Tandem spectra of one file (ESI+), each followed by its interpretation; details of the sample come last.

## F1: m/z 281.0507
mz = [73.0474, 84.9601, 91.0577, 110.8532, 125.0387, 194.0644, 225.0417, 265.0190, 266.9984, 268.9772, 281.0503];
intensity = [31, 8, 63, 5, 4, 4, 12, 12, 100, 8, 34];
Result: Reads as siloxane background ion. Observed at 29 s.

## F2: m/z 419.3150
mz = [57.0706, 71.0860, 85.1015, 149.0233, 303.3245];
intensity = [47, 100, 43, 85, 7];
assignment = ["C4H9+", "C5H11+", "C6H13+", "C8H5O3+", ""]
Result: Likely formula C26H42O4 ([M+H]+, ion C26H43O4+). Observed at 30 s.
Structure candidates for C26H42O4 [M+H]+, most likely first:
30% Diisononyl phthalate, CC(C)CCCCCCOC(=O)c1ccccc1C(=O)OCCCCCCC(C)C
5% Bis(3,5,5-trimethylhexyl) phthalate, CC(CCOC(=O)c1ccccc1C(=O)OCCC(C)CC(C)(C)C)CC(C)(C)C
3% bis(2,4-dimethylheptyl) benzene-1,2-dicarboxylate, CCCC(C)CC(C)COC(=O)c1ccccc1C(=O)OCC(C)CC(C)CCC
62% not listed

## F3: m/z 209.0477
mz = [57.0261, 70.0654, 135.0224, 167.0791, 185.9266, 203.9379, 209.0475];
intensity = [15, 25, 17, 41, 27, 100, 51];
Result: Reads as inorganic or metal-containing ion. A better scan would help confirm this. Observed at 31 s.

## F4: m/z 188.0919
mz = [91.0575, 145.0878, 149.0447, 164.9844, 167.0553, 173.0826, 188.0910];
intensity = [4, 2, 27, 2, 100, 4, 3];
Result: Reads as siloxane background ion. Observed at 32 s.

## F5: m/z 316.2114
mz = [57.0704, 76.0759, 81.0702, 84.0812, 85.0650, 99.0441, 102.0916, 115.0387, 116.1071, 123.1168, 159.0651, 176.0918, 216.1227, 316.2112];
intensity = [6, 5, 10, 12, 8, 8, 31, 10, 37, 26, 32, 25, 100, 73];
assignment = ["C4H9+", "C3H10NO+", "C6H9+", "C5H10N+", "C5H9O+", "C5H7O2+", "C5H12NO+", "C5H7O3+", "C6H14NO+", "C9H15+", "C7H11O4+", "C7H14NO4+", "C10H18NO4+", "C16H30NO5+ (precursor)"]
Result: [M+H]+ of C16H29NO5; best candidate, uncertain: COC(=O)CCC(=O)OCCN1C(C)(C)CC(O)CC1(C)C. Observed at 33 s.
Structure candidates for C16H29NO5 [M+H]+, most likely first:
66% COC(=O)CCC(=O)OCCN1C(C)(C)CC(O)CC1(C)C
7% C=C(CC(=O)OC)OOCCN1C(C)(C)CC(O)CC1(C)C
3% COC(=O)CCC(=O)OCCN1C(C)(C)CCC(O)C1(C)C
24% not listed

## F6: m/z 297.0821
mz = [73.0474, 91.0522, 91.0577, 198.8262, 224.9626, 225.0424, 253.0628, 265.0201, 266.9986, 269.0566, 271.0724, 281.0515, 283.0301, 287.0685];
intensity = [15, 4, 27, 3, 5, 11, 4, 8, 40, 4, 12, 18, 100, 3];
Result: Probably not a sample metabolite as such: iron adduct ion, FeC10H25O4S+. Observed at 34 s.

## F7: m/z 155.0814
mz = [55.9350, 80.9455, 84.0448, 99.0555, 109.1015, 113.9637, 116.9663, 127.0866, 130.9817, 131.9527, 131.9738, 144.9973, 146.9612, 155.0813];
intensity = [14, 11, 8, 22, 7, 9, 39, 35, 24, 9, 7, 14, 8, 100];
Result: Likely formula C7H10N2O2 ([M+H]+, ion C7H11N2O2+). Observed at 34 s.

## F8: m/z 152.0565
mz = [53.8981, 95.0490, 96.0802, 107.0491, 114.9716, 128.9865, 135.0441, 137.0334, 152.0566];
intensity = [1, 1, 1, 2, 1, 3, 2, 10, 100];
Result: Ion formula probably C5H6N5O+. Observed at 35 s.

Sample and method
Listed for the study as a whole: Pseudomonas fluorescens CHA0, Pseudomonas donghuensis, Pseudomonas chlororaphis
Acquired on: Q Exactive HF
Preparation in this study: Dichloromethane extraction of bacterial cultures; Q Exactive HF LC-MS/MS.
Sample metadata: extract: dichloromethane
Data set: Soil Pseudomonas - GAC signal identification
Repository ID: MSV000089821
